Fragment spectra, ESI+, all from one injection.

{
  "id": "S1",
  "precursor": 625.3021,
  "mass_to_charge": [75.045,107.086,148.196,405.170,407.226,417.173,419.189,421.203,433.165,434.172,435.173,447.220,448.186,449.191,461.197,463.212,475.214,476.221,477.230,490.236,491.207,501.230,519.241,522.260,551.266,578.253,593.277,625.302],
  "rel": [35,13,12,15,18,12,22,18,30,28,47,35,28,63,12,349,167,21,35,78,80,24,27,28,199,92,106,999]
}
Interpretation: Precursor loses CH4O to 593.277. Ion C36H41N4O6+, likely [M+H]+ of C36H40N4O6; structure open. Estimated probability 0.90. CE 27.5.
Structure candidates for C36H40N4O6 [M+H]+, most likely first: 0.27 CCC1c2cc3[nH]c4c(c3C)C(=O)C(C(=O)OC)c4c3nc(cc4[nH]c(cc(n2)C1C)c(C(C)=O)c4C)C(C)C3CCC(=O)OC; 0.14 COC(=O)CCc1c2[nH]c(c1C)C=c1[nH]c(c(C)c1C(C)=O)=Cc1[nH]c(c(C)c1C(C)=O)C=c1[nH]c(c(CCC(=O)OC)c1C)=C2; 0.11 COC(=O)CCC1=C(C)c2cc3[nH]c(cc3C)cc3[nH]c(cc4nc(cc1n2)C(CCC(=O)OC)=C4C)c(CCC(=O)OC)c3C; 0.48 something else

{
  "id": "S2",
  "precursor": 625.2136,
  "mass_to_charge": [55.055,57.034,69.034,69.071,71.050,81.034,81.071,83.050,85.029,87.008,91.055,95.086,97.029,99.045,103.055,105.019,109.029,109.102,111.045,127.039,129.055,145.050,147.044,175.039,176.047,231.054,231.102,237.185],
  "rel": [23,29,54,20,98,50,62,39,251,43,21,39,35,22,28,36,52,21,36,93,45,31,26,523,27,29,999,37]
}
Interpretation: Ion formula probably C29H37O15+. Estimated probability 0.61. CE 27.5.

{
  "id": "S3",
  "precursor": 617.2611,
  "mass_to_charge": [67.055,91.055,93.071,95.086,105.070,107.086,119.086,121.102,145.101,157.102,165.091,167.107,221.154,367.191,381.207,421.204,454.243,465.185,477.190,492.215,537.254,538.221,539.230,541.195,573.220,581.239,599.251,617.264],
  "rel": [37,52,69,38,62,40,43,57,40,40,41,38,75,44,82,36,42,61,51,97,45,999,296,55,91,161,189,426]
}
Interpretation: Precursor loses H2O to 599.251. Ion formula probably C33H37N4O8+. Likely class: Tetrapyrroles and derivatives. Estimated probability 0.81. CE 27.5.

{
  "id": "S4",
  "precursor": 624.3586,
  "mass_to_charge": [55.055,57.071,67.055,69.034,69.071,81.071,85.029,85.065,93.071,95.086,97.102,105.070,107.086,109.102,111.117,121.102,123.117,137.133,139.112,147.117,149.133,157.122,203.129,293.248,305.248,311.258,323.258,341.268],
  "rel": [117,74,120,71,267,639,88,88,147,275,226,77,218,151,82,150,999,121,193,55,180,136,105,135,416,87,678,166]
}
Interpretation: Low-mass fragments fit 123.117 C9H15+, 97.102 C7H13+, 95.086 C7H11+. No formula scored well. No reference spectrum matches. CE 27.5.

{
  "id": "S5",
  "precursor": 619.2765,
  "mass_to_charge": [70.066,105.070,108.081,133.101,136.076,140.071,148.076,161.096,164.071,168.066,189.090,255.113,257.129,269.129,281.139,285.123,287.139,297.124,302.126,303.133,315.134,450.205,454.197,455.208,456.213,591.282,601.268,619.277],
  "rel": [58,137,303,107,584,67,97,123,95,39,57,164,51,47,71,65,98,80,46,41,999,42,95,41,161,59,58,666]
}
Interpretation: Ion C33H39N4O8+, likely [M+H]+ of C33H38N4O8; structure open. Estimated probability 0.89. CE 27.5.

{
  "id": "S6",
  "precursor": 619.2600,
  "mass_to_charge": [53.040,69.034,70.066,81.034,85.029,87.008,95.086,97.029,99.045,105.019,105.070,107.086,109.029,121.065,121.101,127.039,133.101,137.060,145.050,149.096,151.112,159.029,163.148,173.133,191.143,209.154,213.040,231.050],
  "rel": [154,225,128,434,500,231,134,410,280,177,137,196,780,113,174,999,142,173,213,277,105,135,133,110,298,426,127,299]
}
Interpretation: Low-mass fragments fit 127.039 C6H7O3+, 109.029 C6H5O2+, 85.029 C4H5O2+. No formula scored well. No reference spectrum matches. CE 27.5.

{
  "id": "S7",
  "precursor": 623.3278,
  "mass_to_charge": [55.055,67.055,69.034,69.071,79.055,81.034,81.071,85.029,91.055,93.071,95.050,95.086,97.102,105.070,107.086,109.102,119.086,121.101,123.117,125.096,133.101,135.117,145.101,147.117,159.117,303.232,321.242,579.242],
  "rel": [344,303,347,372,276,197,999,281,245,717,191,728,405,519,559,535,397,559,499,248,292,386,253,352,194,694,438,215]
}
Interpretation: Low-mass fragments fit 107.086 C8H11+, 95.086 C7H11+, 93.071 C7H9+. No formula scored well. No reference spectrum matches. CE 27.5.

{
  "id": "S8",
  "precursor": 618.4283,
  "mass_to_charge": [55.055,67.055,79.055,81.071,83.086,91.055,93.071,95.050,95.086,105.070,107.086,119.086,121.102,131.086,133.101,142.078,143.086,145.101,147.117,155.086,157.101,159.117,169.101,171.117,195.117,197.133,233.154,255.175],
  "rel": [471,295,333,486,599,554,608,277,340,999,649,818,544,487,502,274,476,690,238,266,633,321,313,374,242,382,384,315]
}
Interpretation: Low-mass fragments fit 145.101 C11H13+, 119.086 C9H11+, 105.070 C8H9+. Candidate ion formulas, none certain: C36H61NO5P+ 0.09. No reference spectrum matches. CE 27.5.

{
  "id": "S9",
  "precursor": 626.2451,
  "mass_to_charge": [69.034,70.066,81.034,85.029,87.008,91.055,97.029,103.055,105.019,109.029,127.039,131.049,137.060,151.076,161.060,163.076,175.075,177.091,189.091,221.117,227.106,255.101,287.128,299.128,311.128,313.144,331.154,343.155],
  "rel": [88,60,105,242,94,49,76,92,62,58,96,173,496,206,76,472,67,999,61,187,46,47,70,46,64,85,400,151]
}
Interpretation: Ion C29H40NO14+, likely [M+NH4]+ of C29H36O14; structure open. Estimated probability 0.86. CE 27.5.
Structure candidates for C29H36O14 [M+NH4]+, most likely first: 0.19 COc1cc(C2Oc3c(OC)cc(CCCO)cc3C2COC2OC(COC(=O)CC(=O)O)C(O)C(O)C2O)ccc1O (in silico); 0.81 something else

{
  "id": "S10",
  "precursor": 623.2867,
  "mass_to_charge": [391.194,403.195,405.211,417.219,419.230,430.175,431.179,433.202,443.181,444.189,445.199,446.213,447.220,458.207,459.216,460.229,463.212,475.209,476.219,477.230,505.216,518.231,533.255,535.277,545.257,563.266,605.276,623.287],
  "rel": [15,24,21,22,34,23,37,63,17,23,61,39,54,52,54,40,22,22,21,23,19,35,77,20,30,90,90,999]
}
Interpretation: Precursor loses H2O to 605.276, C2H4O2 to 563.266, C6H10O4 to 477.230. Ion formula probably C36H39N4O6+. Estimated probability 0.63. CE 27.5.

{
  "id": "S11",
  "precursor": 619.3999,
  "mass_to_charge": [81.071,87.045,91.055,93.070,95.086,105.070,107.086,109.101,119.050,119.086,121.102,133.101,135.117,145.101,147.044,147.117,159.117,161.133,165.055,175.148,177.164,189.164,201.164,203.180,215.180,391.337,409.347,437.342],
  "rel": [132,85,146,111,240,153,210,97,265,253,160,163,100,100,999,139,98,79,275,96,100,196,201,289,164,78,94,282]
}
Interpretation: [M+H]+ of C39H54O6; a weak lead is 3-O-cis-Coumaroylmaslinic acid, CC1(C)CCC2(C(=O)O)CCC3(C)C(=CCC4C5(C)CC(O)C(OC(=O)C=Cc6ccc(O)cc6)C(C)(C)C5CCC43C)C2C1 or something close to it. Likely class: Prenol lipids. Estimated probability 0.52. CE 27.5.
Structure candidates for C39H54O6 [M+H]+, most likely first: 0.17 3-O-cis-Coumaroylmaslinic acid, CC1(C)CCC2(C(=O)O)CCC3(C)C(=CCC4C5(C)CC(O)C(OC(=O)C=Cc6ccc(O)cc6)C(C)(C)C5CCC43C)C2C1; 0.09 CC1CCC2(C(=O)O)CCC3(C)C(=CCC4C5(C)CC(O)C(OC(=O)C=Cc6ccc(O)cc6)C(C)(C)C5CCC43C)C2C1C; 0.74 something else

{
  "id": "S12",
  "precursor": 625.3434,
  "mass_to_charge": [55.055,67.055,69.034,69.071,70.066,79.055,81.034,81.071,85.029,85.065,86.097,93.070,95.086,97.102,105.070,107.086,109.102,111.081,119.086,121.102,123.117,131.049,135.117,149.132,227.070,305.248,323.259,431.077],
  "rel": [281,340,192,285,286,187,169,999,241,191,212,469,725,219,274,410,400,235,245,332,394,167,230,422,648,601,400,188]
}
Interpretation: Low-mass fragments fit 149.132 C11H17+, 95.086 C7H11+, 93.070 C7H9+. No formula scored well. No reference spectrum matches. CE 27.5.

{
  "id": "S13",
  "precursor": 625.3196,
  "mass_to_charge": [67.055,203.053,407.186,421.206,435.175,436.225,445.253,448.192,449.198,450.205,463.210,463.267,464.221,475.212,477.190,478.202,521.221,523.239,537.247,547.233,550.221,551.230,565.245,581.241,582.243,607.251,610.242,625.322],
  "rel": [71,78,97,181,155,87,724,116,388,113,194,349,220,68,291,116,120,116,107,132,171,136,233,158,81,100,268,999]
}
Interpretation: Precursor loses C6H10O5 to 463.267. Ion formula probably C30H50NaO12+. This spectrum alone may not be enough to confirm it. CE 27.5.

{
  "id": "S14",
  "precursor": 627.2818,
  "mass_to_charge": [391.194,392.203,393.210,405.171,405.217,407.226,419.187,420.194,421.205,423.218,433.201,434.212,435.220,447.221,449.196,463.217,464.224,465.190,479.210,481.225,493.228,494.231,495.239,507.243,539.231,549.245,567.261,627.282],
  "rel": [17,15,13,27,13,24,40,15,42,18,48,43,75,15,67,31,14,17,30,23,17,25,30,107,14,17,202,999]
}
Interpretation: Precursor loses C2H4O2 to 567.261, C5H8O4 to 495.239, C6H10O4 to 481.225. Ion C35H39N4O7+, likely [M+H]+ of C35H38N4O7; structure open. Estimated probability 0.80. CE 27.5.
Structure candidates for C35H38N4O7 [M+H]+, most likely first: 0.29 CCC1c2cc3[nH]c4c(c3C)C(=O)C(O)(C(=O)OC)c4c3nc(cc4[nH]c(cc(n2)C1C)c(C(C)=O)c4C)C(C)C3CCC(=O)O; 0.03 CC(=O)c1c(C)c2[nH]c1=Cc1[nH]c(c(CCC(=O)O)c1C)C=c1[nH]c(c(CCC(=O)O)c1C)=Cc1[nH]c(c(C)c1CCC(=O)O)C=2 (in silico); 0.68 something else

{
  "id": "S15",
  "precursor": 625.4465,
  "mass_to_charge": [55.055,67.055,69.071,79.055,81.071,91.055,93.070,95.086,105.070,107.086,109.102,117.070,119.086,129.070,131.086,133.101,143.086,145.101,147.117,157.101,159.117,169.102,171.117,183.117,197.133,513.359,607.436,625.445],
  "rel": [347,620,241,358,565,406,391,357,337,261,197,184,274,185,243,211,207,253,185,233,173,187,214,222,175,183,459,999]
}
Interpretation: Precursor loses H2O to 607.436. Ion formula probably C39H61O6+. Estimated probability 0.81. CE 27.5.

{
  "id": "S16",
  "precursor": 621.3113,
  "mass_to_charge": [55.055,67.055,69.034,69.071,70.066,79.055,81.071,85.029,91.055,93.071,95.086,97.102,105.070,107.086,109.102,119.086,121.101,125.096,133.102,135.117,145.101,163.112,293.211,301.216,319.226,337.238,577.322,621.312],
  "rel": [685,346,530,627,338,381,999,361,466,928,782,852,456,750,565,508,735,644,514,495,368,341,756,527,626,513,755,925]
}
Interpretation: Precursor loses CO2 to 577.322. Low-mass fragments fit 97.102 C7H13+, 95.086 C7H11+, 93.071 C7H9+. No formula scored well. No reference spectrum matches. CE 27.5.

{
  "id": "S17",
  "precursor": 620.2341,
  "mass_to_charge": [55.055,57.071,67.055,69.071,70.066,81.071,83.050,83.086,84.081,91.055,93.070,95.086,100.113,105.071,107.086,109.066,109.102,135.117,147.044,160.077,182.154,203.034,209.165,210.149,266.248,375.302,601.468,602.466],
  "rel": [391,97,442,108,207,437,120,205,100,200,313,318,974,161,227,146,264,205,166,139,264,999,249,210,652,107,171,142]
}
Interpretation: Ion formula probably C30H38NO13+. Estimated probability 0.61. CE 27.5.

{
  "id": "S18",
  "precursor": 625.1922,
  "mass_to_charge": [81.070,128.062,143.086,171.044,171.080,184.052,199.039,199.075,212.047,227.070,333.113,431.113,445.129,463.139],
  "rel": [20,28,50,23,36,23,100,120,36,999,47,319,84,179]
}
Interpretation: Precursor loses C6H10O5 to 463.139. Candidate ion formulas, none certain: C32H33O13+ 0.79. If right, neutral C32H32O13, [M+H]+. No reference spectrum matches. CE 27.5.

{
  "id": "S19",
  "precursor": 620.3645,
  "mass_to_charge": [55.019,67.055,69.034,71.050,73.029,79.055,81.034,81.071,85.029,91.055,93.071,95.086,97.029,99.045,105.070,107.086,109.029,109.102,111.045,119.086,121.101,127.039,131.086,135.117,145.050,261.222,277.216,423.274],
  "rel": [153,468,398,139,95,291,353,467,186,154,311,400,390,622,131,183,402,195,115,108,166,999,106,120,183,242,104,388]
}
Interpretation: [M+NH4]+ of C30H50O12; a weak lead is CCC=CCC=CCC=CCCCCCCCC(=O)OCC1OC(CO)(OC2OC(CO)C(O)C(O)C2O)C(O)C1O or something close to it. Estimated probability 0.51. CE 27.5.
Structure candidates for C30H50O12 [M+NH4]+, most likely first: 0.08 CCC=CCC=CCC=CCCCCCCCC(=O)OCC1OC(CO)(OC2OC(CO)C(O)C(O)C2O)C(O)C1O; 0.07 CCC=CCC=CCC=CCCCCCCCC(=O)OCC1OC(OC2(CO)OC(CO)C(O)C2O)C(O)C(O)C1O; 0.07 CCC=CCC=CCC=CCCCCCCCC(=O)OCC1(OC2OC(CO)C(O)C(O)C2O)OC(CO)C(O)C1O; 0.78 something else

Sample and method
Source given for the study: Ficus carica
MS platform: Q Exactive
Data set: Reference metabolome of Ficus carica, several tissues, redundant spectra removed
